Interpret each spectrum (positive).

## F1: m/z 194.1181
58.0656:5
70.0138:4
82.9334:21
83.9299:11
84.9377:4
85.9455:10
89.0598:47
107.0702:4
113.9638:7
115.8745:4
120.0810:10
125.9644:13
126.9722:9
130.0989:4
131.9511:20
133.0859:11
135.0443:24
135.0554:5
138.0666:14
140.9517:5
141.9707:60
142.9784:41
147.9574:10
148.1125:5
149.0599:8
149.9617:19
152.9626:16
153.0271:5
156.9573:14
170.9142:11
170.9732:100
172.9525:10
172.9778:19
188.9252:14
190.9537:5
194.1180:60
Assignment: Tentative composition C11H16NO2+. The call may need more than this one scan. Some main peaks are unassigned, so the spectrum may be mixed. Observed at 9.8 min.

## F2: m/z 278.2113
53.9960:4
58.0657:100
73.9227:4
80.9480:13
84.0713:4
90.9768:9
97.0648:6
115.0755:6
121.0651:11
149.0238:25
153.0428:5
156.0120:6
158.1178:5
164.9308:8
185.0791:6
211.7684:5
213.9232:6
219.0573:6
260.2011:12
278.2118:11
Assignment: Precursor loses H2O to 260.2011. Tentative formulas, best first: C17H28NO2+, score 0.82. If right, neutral C17H27NO2, [M+H]+. Under C17H28NO2+: fragment formulas: 260.2011 C17H26NO+, 158.1178 C8H16NO2+, 121.0651 C8H9O+, 115.0755 C6H11O2+, 97.0648 C6H9O+, 58.0657 C3H8N+. Observed at 2.3 min.

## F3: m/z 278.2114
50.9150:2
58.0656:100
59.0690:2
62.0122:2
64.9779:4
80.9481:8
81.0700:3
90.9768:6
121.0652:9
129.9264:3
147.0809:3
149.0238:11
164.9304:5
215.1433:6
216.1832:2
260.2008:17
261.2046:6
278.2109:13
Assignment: Precursor loses H2O to 260.2008. Tentative formulas, best first: C17H28NO2+, score 0.93. If right, neutral C17H27NO2, [M+H]+. Under C17H28NO2+: peaks explained: 260.2008 C17H26NO+, 215.1433 C15H19O+, 121.0652 C8H9O+, 58.0656 C3H8N+. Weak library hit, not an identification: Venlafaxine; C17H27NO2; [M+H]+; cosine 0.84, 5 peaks. Observed at 0.8 min.

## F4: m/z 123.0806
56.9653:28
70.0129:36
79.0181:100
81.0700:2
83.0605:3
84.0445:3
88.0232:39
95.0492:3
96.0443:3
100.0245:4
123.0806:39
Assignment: Likely formula C8H10O ([M+H]+, ion C8H11O+). Observed at 3.8 min.

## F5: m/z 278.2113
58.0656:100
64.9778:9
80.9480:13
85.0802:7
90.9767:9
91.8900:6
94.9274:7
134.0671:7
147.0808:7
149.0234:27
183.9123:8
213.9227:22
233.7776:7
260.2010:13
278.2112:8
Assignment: Likely Venlafaxine, COc1ccc(C(CN(C)C)C2(O)CCCCC2)cc1 (C17H27NO2, [M+H]+). Likely class: Phenol ethers. Observed at 8.9 min.
Peak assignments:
  278.2112 = C17H28NO2+ precursor
  260.2010 = C17H26NO+
  147.0808 = C10H11O+
  58.0656 = C3H8N+ dimethyliminium
Candidates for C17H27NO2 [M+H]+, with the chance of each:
  Venlafaxine, COc1ccc(C(CN(C)C)C2(O)CCCCC2)cc1 72%
  CN(C)CC(c1ccc(O)cc1)C1(O)CCCCCC1 5%
  COc1cccc(C2(O)CCCCCC2CN(C)C)c1 5%
  none of these 18%

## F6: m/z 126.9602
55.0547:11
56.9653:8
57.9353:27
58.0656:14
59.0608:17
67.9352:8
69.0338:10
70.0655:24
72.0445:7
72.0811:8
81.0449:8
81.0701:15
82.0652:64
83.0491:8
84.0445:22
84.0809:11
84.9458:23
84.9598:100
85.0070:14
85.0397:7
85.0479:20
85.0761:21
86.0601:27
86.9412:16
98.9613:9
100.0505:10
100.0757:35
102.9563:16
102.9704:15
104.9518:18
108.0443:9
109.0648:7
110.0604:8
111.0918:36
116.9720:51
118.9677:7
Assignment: Unassigned. Observed at 8.4 min.

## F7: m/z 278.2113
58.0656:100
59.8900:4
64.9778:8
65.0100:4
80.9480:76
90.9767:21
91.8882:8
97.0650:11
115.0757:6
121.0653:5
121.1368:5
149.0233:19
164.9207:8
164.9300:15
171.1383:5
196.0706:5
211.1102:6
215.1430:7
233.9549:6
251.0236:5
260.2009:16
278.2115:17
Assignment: Composition C17H28NO2+; not identified further. A better scan would help confirm this. Observed at 3.9 min.

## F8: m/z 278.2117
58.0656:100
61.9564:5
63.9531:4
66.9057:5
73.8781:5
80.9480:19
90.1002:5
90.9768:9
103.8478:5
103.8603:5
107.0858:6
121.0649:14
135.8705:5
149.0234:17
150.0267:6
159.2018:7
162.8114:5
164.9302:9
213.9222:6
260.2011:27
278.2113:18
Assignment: Precursor loses H2O to 260.2011. Tentative formulas, best first: C17H28NO2+, score 0.78. If right, neutral C17H27NO2, [M+H]+. Under C17H28NO2+: fragments: 260.2011 C17H26NO+, 121.0649 C8H9O+, 107.0858 C8H11+, 58.0656 C3H8N+. Observed at 1.8 min.

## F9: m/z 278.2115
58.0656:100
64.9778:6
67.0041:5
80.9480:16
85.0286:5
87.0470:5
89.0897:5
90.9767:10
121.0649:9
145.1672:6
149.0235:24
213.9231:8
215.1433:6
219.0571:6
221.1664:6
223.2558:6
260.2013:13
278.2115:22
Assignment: Precursor loses H2O to 260.2013. Tentative formulas, best first: C17H28NO2+, score 0.80. If right, neutral C17H27NO2, [M+H]+. Under C17H28NO2+: fragment formulas: 260.2013 C17H26NO+, 215.1433 C15H19O+, 121.0649 C8H9O+, 85.0286 C4H5O2+, 58.0656 C3H8N+. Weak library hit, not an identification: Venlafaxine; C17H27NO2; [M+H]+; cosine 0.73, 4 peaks. Observed at 9.5 min.

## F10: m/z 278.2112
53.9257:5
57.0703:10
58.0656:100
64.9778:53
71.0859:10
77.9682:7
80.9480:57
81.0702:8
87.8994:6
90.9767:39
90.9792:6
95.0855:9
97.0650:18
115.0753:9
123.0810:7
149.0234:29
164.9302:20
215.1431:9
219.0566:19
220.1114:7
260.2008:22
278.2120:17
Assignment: Likely Venlafaxine, COc1ccc(C(CN(C)C)C2(O)CCCCC2)cc1 (C17H27NO2, [M+H]+). Some main peaks are unassigned, so the spectrum may be mixed. Observed at 5.7 min.
